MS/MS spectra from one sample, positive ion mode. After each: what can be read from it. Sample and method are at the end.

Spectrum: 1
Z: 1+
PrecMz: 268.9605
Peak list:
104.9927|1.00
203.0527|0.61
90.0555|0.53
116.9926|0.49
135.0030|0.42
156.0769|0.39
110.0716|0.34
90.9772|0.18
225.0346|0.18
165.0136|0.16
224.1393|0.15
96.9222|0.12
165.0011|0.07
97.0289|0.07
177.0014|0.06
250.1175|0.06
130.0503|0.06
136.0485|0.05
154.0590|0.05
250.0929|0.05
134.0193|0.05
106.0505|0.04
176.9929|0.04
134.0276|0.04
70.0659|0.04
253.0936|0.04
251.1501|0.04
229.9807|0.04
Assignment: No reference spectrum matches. Formula: undetermined. RT 0.2 min.

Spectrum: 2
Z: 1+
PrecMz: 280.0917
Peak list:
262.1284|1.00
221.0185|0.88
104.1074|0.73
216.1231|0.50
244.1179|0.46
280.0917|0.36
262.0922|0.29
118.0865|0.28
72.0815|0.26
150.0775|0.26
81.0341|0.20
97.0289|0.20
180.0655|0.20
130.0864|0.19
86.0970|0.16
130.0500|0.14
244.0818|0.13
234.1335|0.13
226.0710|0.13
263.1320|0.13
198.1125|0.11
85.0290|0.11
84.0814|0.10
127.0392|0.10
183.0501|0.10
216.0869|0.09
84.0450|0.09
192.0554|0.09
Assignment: Tentative composition C8H20NNaO6P+. RT 0.3 min.
Annotated peaks: 280.0917 C8H20NNaO6P+ precursor; 221.0185 C5H11NaO6P+ (loss of C3H9N); 130.0864 C6H12NO2+; 130.0500 C5H8NO3+; 127.0392 C6H7O3+; 118.0865 C5H12NO2+; 104.1074 C5H14NO+; 97.0289 C5H5O2+; 86.0970 C5H12N+; 85.0290 C4H5O2+; 84.0814 C5H10N+; 84.0450 C4H6NO+; 81.0341 C5H5O+; 72.0815 C4H10N+

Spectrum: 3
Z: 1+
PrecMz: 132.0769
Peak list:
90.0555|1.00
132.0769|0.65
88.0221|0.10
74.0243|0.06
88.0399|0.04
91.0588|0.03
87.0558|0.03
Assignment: [M+H]+ of C4H9N3O2; best candidate, uncertain: Creatine, CN(CC(=O)O)C(=N)N. Class: Carboxylic acids and derivatives. RT 0.3 min.
Annotated peaks: 132.0769 C4H10N3O2+ precursor; 90.0555 C3H8NO2+ (loss of CH2N2); 88.0399 C3H6NO2+ (loss of CH4N2); 74.0243 C2H4NO2+ (loss of C2H6N2)
Ranked candidates for C4H9N3O2 [M+H]+: Creatine, CN(CC(=O)O)C(=N)N (67%); not listed (33%)

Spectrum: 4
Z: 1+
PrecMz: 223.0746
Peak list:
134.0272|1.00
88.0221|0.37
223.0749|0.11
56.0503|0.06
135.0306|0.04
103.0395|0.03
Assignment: [M+H]+ of C7H14N2O4S, probably Cystathionine, NC(CCSCC(N)C(=O)O)C(=O)O. RT 0.3 min.
Annotated peaks: 223.0749 C7H15N2O4S+ precursor; 134.0272 C4H8NO2S+ (loss of C3H7NO2); 88.0221 C3H6NS+; 56.0503 C3H6N+
Ranked candidates for C7H14N2O4S [M+H]+: Cystathionine, NC(CCSCC(N)C(=O)O)C(=O)O (82%); not listed (18%)

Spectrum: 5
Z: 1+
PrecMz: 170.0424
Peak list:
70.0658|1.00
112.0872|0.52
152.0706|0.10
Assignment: Ion C5H9NNaO4+, likely [M+Na]+ of C5H9NO4; structure open. RT 0.3 min.
Ranked candidates for C5H9NO4 [M+Na]+: glutamic acid, NC(CCC(=O)O)C(=O)O (17%); threo-beta-Methylaspartic acid, CC(C(=O)O)C(N)C(=O)O (4%); not listed (79%)

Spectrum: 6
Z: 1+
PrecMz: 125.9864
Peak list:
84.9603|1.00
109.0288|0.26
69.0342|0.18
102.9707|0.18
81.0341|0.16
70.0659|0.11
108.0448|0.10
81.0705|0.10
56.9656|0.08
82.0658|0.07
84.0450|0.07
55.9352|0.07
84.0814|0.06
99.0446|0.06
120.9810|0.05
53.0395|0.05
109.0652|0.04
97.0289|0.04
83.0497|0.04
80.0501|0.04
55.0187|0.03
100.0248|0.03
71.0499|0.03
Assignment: Reads as calcium adduct ion (CaC3H4NO2+). RT 0.3 min.

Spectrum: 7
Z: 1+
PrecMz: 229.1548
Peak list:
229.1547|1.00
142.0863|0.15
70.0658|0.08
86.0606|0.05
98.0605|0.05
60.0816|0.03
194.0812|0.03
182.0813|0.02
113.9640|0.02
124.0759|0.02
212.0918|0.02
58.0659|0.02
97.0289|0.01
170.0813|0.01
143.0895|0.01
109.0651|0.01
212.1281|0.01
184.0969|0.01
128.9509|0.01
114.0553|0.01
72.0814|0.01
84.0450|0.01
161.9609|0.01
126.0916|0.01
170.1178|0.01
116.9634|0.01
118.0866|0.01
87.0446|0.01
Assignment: [M]+ of C11H21N2O3, probably Tmap, CC(C(=O)N1CCCC1C(=O)[O-])[N+](C)(C)C. RT 0.4 min.
Annotated peaks: 229.1547 C11H21N2O3+ precursor; 212.1281 C11H18NO3+ (loss of NH3); 184.0969 C9H14NO3+ (loss of C2H7N); 170.0813 C8H12NO3+ (loss of C3H9N); 142.0863 C7H12NO2+ (loss of C4H9NO); 124.0759 C7H10NO+; 114.0553 C5H8NO2+; 109.0651 C7H9O+; 98.0605 C5H8NO+; 97.0289 C5H5O2+; 86.0606 C4H8NO+; 84.0450 C4H6NO+; 72.0814 C4H10N+; 70.0658 C4H8N+ pyrrolinium (proline/pyrrolidine immonium); 60.0816 C3H10N+ protonated trimethylamine; 58.0659 C3H8N+
Ranked candidates for C11H20N2O3 [M]+: Tmap, CC(C(=O)N1CCCC1C(=O)[O-])[N+](C)(C)C (78%); not listed (22%)

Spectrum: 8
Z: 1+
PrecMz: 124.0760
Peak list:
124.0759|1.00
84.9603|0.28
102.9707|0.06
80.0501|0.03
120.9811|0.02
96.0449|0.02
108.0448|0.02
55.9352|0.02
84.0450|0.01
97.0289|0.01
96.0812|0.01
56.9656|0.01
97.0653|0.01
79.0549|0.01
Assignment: Tentative composition C7H10NO+. This spectrum alone may not be enough to confirm it. RT 0.4 min.

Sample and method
Sample origin: Homo sapiens
Instrument: Q Exactive
Study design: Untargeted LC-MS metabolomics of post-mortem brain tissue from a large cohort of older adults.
Material: brain tissue
Project: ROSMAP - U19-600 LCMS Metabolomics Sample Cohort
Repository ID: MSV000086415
